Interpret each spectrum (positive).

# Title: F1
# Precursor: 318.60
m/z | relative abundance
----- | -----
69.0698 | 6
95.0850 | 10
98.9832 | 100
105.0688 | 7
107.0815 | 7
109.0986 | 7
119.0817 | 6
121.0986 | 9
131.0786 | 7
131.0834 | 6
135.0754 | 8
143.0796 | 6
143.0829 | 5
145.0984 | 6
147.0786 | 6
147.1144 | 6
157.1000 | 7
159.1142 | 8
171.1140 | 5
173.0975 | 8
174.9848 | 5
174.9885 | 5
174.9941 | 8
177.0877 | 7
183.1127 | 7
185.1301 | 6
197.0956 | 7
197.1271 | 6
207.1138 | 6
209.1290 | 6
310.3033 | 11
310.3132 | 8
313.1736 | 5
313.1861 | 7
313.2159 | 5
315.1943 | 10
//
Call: Small ions: 107.0815 C3H11N2O2+, 69.0698 C5H9+. No confident formula. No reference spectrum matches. RT = 25.5 min

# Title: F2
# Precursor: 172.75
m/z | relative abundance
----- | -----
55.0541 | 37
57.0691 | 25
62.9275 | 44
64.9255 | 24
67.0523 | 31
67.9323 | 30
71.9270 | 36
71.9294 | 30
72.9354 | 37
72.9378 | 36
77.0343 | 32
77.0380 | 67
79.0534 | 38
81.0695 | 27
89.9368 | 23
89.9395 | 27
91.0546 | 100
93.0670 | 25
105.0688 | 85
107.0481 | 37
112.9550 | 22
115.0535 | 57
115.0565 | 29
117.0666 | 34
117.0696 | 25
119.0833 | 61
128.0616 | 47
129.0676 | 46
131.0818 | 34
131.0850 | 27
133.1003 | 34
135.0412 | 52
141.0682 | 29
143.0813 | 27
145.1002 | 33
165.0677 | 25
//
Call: No confident formula. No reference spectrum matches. RT = 24.5 min

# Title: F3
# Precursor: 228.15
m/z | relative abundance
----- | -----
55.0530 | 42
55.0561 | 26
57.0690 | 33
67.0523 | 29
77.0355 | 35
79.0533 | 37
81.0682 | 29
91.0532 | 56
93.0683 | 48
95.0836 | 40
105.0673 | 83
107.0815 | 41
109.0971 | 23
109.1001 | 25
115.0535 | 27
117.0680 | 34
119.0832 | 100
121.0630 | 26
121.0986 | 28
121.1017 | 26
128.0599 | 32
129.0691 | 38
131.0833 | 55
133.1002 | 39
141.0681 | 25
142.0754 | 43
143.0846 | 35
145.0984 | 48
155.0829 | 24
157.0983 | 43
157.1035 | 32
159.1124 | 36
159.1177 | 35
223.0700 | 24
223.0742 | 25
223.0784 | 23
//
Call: Small ions: 121.1017 C9H13+, 107.0815 C3H11N2O2+. No confident formula. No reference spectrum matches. RT = 24.9 min

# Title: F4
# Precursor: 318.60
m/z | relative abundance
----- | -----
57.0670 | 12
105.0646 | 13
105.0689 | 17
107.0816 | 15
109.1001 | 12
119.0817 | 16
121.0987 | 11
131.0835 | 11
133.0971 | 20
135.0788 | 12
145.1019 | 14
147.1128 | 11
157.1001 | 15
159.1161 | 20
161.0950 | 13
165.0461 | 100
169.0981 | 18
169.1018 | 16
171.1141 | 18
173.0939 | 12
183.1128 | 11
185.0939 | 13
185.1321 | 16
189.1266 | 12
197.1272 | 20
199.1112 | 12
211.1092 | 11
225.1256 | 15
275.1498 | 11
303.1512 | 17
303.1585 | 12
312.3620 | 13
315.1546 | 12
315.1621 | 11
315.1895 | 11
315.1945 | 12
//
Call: Small ions: 107.0816 C3H11N2O2+. No confident formula. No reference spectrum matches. RT = 24.4 min

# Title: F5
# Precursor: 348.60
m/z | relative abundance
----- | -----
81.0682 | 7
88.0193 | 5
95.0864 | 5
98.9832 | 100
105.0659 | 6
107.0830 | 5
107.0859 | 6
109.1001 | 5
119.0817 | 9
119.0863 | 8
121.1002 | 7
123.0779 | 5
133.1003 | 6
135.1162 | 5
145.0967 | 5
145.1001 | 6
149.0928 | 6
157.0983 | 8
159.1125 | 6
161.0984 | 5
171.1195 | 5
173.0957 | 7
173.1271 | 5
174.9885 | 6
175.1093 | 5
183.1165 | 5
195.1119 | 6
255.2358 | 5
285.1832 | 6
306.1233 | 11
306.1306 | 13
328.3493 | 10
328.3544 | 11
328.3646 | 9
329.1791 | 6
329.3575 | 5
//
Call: Small ions: 119.0817 C4H11N2O2+, 107.0859 C8H11+, 105.0659 C3H9N2O2+. No confident formula. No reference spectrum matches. RT = 25.6 min

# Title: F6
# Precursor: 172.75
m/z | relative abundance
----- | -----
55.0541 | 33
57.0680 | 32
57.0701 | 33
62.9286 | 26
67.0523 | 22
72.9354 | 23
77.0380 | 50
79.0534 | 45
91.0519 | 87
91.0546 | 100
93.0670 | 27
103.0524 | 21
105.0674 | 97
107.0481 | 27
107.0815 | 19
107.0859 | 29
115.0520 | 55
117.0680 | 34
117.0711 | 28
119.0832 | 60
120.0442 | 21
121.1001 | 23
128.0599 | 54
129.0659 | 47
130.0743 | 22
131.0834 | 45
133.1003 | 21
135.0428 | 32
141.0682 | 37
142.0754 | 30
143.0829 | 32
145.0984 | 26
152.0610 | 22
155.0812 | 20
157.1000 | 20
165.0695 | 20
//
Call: No confident formula. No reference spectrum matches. RT = 23.1 min

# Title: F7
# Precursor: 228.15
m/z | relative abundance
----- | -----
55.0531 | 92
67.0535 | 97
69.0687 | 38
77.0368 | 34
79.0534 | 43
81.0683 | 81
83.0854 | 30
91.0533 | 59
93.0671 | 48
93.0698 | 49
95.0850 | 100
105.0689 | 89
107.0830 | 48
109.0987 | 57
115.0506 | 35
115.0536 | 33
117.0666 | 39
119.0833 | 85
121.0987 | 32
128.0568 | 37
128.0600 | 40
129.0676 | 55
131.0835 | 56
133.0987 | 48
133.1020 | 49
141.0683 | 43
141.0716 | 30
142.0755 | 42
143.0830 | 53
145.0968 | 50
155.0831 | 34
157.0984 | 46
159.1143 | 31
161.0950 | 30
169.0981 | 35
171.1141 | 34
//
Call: Small ions: 93.0698 C7H9+, 83.0854 C6H11+. No confident formula. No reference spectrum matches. RT = 22.9 min

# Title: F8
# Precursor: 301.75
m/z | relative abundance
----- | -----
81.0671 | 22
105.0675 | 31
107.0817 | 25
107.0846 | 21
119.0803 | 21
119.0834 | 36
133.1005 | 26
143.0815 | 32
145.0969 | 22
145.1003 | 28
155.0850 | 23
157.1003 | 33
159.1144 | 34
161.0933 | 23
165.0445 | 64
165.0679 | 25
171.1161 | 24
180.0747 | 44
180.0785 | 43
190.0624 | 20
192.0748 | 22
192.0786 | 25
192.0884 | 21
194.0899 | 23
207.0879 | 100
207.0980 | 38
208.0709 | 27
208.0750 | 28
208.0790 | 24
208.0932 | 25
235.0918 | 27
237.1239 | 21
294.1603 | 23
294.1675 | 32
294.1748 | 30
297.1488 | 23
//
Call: No confident formula. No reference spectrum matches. RT = 24.3 min

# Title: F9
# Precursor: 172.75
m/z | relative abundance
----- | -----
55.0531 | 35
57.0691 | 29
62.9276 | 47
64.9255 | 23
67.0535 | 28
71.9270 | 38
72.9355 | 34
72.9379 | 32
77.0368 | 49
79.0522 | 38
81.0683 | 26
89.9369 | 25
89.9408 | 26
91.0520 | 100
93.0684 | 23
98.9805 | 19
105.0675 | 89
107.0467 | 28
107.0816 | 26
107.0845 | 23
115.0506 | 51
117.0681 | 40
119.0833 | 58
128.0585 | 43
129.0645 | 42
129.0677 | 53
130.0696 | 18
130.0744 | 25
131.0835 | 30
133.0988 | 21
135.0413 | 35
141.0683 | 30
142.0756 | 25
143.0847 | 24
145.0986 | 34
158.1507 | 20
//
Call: No confident formula. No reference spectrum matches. RT = 25.5 min

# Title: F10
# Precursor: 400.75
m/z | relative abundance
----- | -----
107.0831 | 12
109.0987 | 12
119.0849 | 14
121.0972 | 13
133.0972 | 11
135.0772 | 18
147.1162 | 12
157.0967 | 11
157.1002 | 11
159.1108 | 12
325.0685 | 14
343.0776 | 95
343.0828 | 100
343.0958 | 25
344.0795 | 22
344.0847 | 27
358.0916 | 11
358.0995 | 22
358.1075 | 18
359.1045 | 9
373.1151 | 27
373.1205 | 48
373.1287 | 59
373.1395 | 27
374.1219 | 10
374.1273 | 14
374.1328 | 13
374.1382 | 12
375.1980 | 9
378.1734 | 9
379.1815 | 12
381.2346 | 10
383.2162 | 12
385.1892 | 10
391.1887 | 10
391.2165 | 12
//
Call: Small ions: 121.0972 C4H13N2O2+. No confident formula. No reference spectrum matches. RT = 25.4 min

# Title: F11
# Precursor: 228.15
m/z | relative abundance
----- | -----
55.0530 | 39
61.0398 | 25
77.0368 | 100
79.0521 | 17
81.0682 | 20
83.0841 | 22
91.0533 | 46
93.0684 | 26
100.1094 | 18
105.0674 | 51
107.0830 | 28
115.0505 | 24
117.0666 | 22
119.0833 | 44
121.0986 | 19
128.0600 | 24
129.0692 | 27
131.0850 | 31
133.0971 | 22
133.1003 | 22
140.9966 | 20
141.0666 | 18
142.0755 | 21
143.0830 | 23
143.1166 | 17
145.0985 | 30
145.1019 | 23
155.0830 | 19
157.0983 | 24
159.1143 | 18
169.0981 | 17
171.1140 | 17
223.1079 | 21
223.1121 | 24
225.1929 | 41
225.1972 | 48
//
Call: No confident formula. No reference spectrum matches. RT = 23.6 min

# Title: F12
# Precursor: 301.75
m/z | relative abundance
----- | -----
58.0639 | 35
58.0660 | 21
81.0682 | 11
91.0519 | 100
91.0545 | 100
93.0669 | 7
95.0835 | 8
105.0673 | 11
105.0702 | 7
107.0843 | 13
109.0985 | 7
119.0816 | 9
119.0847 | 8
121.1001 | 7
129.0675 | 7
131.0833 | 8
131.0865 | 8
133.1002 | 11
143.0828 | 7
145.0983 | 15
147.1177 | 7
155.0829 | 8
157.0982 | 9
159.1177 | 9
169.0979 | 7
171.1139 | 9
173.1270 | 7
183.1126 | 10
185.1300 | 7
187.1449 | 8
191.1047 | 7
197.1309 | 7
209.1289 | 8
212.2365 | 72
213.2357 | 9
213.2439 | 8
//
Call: Small ions: 91.0545 C7H7+. Commonly read as 91.0545 (benzyl or tropylium), though other structures fit. No confident formula. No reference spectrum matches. RT = 25.7 min

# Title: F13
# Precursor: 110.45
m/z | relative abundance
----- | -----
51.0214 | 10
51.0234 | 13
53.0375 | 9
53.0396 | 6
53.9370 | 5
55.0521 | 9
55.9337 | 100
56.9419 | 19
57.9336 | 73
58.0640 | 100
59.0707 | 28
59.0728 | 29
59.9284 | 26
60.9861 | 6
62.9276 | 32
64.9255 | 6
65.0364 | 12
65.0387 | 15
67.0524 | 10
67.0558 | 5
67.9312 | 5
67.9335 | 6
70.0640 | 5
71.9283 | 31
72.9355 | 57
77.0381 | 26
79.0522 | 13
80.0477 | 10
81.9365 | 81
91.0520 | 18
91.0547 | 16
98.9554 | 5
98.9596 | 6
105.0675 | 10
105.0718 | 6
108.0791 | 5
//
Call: No confident formula. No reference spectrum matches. RT = 22.7 min

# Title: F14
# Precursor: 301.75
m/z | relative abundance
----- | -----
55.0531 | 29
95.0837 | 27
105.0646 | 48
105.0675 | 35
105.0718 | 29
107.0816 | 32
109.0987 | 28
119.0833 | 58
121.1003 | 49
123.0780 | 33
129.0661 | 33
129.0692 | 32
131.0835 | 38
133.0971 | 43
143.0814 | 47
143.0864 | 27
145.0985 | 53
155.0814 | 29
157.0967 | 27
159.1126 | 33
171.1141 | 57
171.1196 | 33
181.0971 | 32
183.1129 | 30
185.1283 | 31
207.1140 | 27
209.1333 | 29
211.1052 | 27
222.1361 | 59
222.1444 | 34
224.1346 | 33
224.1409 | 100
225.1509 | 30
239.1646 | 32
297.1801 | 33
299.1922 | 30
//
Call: No confident formula. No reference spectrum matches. RT = 25.0 min

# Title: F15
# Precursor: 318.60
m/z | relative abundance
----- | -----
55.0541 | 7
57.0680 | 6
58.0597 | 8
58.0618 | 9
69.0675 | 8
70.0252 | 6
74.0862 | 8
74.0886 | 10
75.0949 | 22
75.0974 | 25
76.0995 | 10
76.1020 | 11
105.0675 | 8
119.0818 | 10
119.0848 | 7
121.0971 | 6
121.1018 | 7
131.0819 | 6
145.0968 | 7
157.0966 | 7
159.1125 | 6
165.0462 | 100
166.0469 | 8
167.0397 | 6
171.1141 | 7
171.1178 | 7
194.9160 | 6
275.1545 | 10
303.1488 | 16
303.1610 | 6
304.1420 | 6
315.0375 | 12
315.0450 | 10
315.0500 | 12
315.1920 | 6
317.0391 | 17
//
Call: Small ions: 55.0541 C4H7+. No confident formula. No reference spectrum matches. RT = 25.0 min

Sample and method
Source given for the study: Water
Study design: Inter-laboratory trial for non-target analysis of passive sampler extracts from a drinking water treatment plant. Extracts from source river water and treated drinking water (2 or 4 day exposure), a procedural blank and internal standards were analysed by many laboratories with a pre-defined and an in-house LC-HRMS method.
Method: in-house method, reversed-phase LC-HRMS
Material: drinking water passive sampler extract
